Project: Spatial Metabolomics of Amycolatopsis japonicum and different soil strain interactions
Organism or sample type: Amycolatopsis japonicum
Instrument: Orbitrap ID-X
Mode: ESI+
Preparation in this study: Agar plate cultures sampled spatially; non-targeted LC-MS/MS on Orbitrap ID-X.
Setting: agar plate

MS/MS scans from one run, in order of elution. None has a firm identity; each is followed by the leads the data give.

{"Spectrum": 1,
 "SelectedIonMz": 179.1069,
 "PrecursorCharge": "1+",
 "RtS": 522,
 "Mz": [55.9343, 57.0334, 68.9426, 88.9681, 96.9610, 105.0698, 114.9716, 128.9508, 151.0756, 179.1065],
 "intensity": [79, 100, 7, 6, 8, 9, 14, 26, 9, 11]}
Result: Likely formula C11H14O2 ([M+H]+, ion C11H15O2+). Some main peaks are unassigned, so the spectrum may be mixed.

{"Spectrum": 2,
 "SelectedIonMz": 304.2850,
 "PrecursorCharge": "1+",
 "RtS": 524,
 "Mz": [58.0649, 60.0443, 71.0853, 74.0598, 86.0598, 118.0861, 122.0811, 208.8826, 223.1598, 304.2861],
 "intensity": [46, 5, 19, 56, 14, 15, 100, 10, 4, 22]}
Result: Likely formula C17H37NO3 ([M+H]+, ion C17H38NO3+). Estimated probability 0.78.
Possible structures for C17H37NO3 [M+H]+ (probability): N,N-bis(2-hydroxyethyl)tridecan-1-amine oxide, CCCCCCCCCCCCC[N+]([O-])(CCO)CCO: 0.51; CCCCCCCCCCCC(C)[N+]([O-])(CCO)CCO (in silico): 0.03; none of these: 0.46
Peaks: 304.2861: precursor; 122.0811: C4H12NO3+; 118.0861: C5H12NO2+; 86.0598: C4H8NO+; 74.0598: C3H8NO+; 71.0853: C5H11+; 60.0443: C2H6NO+; 58.0649: C3H8N+

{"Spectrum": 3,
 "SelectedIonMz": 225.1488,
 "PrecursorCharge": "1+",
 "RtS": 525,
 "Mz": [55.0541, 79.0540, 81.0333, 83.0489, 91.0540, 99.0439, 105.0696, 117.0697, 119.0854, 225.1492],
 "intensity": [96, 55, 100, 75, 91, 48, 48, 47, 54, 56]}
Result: Likely formula C13H20O3 ([M+H]+, ion C13H21O3+). Estimated probability 0.85.
Possible structures for C13H20O3 [M+H]+ (probability): Methyl jasmonate, CCC=CCC1C(=O)CCC1CC(=O)OC: 0.17; Palitantin C, CCCC=CC=CC1CC(=O)C(O)C(O)C1: 0.03; none of these: 0.80
Peaks: 225.1492: precursor; 119.0854: C9H11+; 117.0697: C9H9+; 105.0696: C8H9+; 99.0439: C5H7O2+; 91.0540: C7H7+; 83.0489: C5H7O+; 81.0333: C5H5O+; 79.0540: C6H7+; 55.0541: C4H7+

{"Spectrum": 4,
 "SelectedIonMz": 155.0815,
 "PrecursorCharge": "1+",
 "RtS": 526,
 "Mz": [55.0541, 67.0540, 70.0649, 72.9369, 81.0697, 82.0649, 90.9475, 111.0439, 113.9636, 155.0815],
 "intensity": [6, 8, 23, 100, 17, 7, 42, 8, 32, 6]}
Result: Ion formula probably C7H11N2O2+. Some main peaks are unassigned, so the spectrum may be mixed.

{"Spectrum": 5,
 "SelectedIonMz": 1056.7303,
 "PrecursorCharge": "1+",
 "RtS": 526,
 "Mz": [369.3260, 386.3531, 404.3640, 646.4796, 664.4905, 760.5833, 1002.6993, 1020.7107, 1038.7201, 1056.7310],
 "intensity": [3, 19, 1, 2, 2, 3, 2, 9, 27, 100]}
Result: Tentatively Amycin B, CNC(=N)NCCCC=CCCCC(C)CC(C)C1OC(=O)C(C)C(O)C=CC(C)C(O)CC(O)C(C)C(O)CCC(C)C(O)CC2(O)OC(CC(O)CC(O)CC(O)C(C)C(O)C=CC=CC1C)CC(O)C2O or a related isomer (C56H101N3O15, [M+H]+). Estimated probability 0.52.
Possible structures for C56H101N3O15 [M+H]+ (probability): Amycin B, CNC(=N)NCCCC=CCCCC(C)CC(C)C1OC(=O)C(C)C(O)C=CC(C)C(O)CC(O)C(C)C(O)CCC(C)C(O)CC2(O)OC(CC(O)CC(O)CC(O)C(C)C(O)C=CC=CC1C)CC(O)C2O: 0.31; CN=C(N)NCCCC=CCCCC(C)CC(C)C1OC(=O)C(C)C(O)C=CC(C)C(O)C(C)C(O)C(C)C(O)CCCC(O)CC2(O)OC(CC(O)CC(O)CC(O)C(C)C(O)C=CC=CC1C)CC(O)C2O: 0.14; none of these: 0.55
Peaks: 1056.7310: precursor; 1038.7201: C56H100N3O14+ loss of H2O; 1020.7107: C56H98N3O13+ loss of 2 H2O; 1002.6993: C56H96N3O12+ loss of 3 H2O; 760.5833: C44H78N3O7+; 386.3531: C25H44N3+; 369.3260: C25H41N2+

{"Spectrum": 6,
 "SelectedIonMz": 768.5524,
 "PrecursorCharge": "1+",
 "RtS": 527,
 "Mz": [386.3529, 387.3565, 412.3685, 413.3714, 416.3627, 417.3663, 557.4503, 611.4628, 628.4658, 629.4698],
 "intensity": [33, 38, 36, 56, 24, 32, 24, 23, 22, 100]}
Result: Likely formula C41H80NO8P ([M+Na]+, ion C41H80NNaO8P+). Estimated probability 0.75.
Peaks: 629.4698: C39H66O4P+; 628.4658: C33H68NNaO6P+; 611.4628: C32H68O8P+

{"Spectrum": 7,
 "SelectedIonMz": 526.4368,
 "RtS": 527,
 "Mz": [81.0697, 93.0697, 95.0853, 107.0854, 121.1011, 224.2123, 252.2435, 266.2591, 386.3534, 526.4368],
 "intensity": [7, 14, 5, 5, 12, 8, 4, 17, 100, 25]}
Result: Fragments with one fitting formula: 121.1011 C9H13+, 107.0854 C8H11+, 93.0697 C7H9+, 81.0697 C6H9+. Ranked ion formulas (unconfirmed): C33H56N3O2+ (score 0.39, explains 94%). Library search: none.

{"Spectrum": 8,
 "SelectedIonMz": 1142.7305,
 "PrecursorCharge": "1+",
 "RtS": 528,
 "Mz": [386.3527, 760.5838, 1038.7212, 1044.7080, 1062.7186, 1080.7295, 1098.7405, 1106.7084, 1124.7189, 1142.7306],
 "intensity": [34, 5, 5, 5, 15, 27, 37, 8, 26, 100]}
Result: Tentatively Niphimycin, CNC(=N)NCCCC=CCCCC(C)CC(C)C1OC(=O)C(C)C(O)C=CC(C)C(O)CC(O)C(C)C(O)CCC(C)C(O)CC2(O)OC(CC(OC(=O)CC(=O)O)CC(O)CC(O)C(C)C(O)C=CC=CC1C)CC(O)C2O or a related isomer (C59H103N3O18, [M+H]+). Estimated probability 0.51.
Possible structures for C59H103N3O18 [M+H]+ (probability): Niphimycin, CNC(=N)NCCCC=CCCCC(C)CC(C)C1OC(=O)C(C)C(O)C=CC(C)C(O)CC(O)C(C)C(O)CCC(C)C(O)CC2(O)OC(CC(OC(=O)CC(=O)O)CC(O)CC(O)C(C)C(O)C=CC=CC1C)CC(O)C2O: 0.24; Scopafungin, CC(CCCC=CCCCN(C)C(=N)N)CC(C)C1OC(=O)C(C)C(O)C=CC(C)C(O)C(C)C(O)C(C)C(O)CCCC(O)CC2(O)OC(CC(OC(=O)CC(=O)O)CC(O)CC(O)C(C)C(O)C=CC=CC1C)CC(O)C2O: 0.19; niphimycin C, CN=C(N)NCCCC=CCCCC(C)CC(C)C1OC(=O)C(C)C(O)C=CC(C)C(O)CC(O)C(C)C(O)CCC(C)C(O)CC2(O)OC(CC(O)CC(OC(=O)CC(=O)O)CC(O)C(C)C(O)C=CC=CC1C)CC(O)C2O: 0.13; none of these: 0.44
Peaks: 1142.7306: precursor; 1124.7189: C59H102N3O17+ loss of H2O; 1106.7084: C59H100N3O16+ loss of 2 H2O; 1098.7405: C58H104N3O16+ loss of CO2; 1080.7295: C58H102N3O15+ loss of CH2O3; 1062.7186: C58H100N3O14+ loss of CH4O4; 1044.7080: C58H98N3O13+ loss of CH6O5; 1038.7212: C56H100N3O14+; 386.3527: C25H44N3+

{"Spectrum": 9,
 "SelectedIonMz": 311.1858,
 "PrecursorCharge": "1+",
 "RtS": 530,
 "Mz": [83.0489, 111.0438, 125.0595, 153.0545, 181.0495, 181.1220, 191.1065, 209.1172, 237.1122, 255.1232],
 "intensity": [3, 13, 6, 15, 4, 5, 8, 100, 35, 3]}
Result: Likely formula C17H26O5 ([M+H]+, ion C17H27O5+). Estimated probability 0.90.
Peaks: 237.1122: C13H17O4+ loss of C4H10O; 209.1172: C12H17O3+; 191.1065: C12H15O2+; 181.1220: C11H17O2+; 153.0545: C8H9O3+; 125.0595: C7H9O2+; 111.0438: C6H7O2+

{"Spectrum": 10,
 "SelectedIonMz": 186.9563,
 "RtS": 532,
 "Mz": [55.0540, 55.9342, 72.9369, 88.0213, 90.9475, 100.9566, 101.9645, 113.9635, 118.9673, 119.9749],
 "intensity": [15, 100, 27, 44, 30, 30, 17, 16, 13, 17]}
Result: Likely inorganic or metal-containing ion. Estimated probability 0.80.

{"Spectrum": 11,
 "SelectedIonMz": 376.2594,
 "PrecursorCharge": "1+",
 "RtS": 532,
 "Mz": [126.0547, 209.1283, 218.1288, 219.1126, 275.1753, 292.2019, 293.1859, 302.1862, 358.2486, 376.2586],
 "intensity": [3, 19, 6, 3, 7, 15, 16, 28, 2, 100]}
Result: Likely CC(C)(C)C(=O)Nc1cc(NC(=O)C(C)(C)C)cc(NC(=O)C(C)(C)C)c1 (C21H33N3O3, [M+H]+). Estimated probability 0.70.
Possible structures for C21H33N3O3 [M+H]+ (probability): CC(C)(C)C(=O)Nc1cc(NC(=O)C(C)(C)C)cc(NC(=O)C(C)(C)C)c1: 0.70; none of these: 0.30
Peaks: 376.2586: precursor; 358.2486: C21H32N3O2+ loss of H2O; 302.1862: C17H24N3O2+ loss of C4H10O; 293.1859: C16H25N2O3+ loss of C5H9N; 292.2019: C16H26N3O2+ from *Nc1cc(NC(=O)C(C)(C)C)cc(NC(=O)C(C)(C)C)c1; 275.1753: C16H23N2O2+ from *c1cc(NC(=O)C(C)(C)C)cc(NC(=O)C(C)(C)C)c1; 219.1126: C12H15N2O2+; 218.1288: C12H16N3O+; 209.1283: C11H17N2O2+; 126.0547: C6H8NO2+

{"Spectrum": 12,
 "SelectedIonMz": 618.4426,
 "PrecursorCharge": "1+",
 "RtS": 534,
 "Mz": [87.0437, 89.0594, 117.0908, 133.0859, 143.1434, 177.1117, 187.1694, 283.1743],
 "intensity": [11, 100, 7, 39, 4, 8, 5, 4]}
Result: Likely formula C29H60O12 ([M+NH4]+, ion C29H64NO12+). Estimated probability 0.87.
Possible structures for C29H60O12 [M+NH4]+ (probability): CC(CO)OCC(C)OCC(C)OCC(C)OCC(C)OCC(C)OCC(C)OCCOCCOCCOCCO (in silico): 0.10; none of these: 0.90
Peaks: 283.1743: C12H27O7+; 187.1694: C11H23O2+; 177.1117: C8H17O4+; 117.0908: C6H13O2+; 89.0594: C4H9O2+; 87.0437: C4H7O2+

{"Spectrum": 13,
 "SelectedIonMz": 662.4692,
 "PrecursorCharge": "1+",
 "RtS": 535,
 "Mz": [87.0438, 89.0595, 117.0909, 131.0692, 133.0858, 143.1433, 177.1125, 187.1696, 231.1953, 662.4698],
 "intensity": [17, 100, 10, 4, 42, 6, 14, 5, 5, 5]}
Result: Likely formula C31H64O13 ([M+NH4]+, ion C31H68NO13+). Estimated probability 0.73.
Possible structures for C31H64O13 [M+NH4]+ (probability): CCCCCCCOCCOCCOCCOCCOCCOCCOCCOCCOCCOCCOCCOCCO: 0.19; CC(CO)OCC(C)OCC(C)OCC(C)OCC(C)OCC(C)OCC(C)OCCOCCOCCOCCOCCO (in silico): 0.07; none of these: 0.74
Peaks: 662.4698: precursor; 231.1953: C13H27O3+; 187.1696: C11H23O2+; 177.1125: C8H17O4+; 143.1433: C9H19O+; 117.0909: C6H13O2+; 89.0595: C4H9O2+; 87.0438: C4H7O2+

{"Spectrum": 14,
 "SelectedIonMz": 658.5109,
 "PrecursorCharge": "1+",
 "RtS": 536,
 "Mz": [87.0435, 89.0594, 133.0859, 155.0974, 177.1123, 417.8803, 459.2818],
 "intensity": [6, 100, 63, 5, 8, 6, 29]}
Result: Likely formula C33H68O11 ([M+NH4]+, ion C33H72NO11+). Class: Organooxygen compounds. Estimated probability 0.78.
Possible structures for C33H68O11 [M+NH4]+ (probability): C13-Alcohol-10-ethoxylate, CCCCCCCCCCCCCOCCOCCOCCOCCOCCOCCOCCOCCOCCOCCO: 0.23; CCCCCCCCCCCC(C)OCCOCCOCCOCCOCCOCCOCCOCCOCCOCCO: 0.20; CC(C)CCCCCCCCCCOCCOCCOCCOCCOCCOCCOCCOCCOCCOCCO: 0.05; none of these: 0.52
Peaks: 177.1123: C8H17O4+; 89.0594: C4H9O2+; 87.0435: C4H7O2+

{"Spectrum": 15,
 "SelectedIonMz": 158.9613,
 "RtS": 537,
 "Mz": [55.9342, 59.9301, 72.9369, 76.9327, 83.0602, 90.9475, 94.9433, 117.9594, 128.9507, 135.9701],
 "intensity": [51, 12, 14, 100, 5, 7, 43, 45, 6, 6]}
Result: Likely inorganic or metal-containing ion. Estimated probability 0.80.
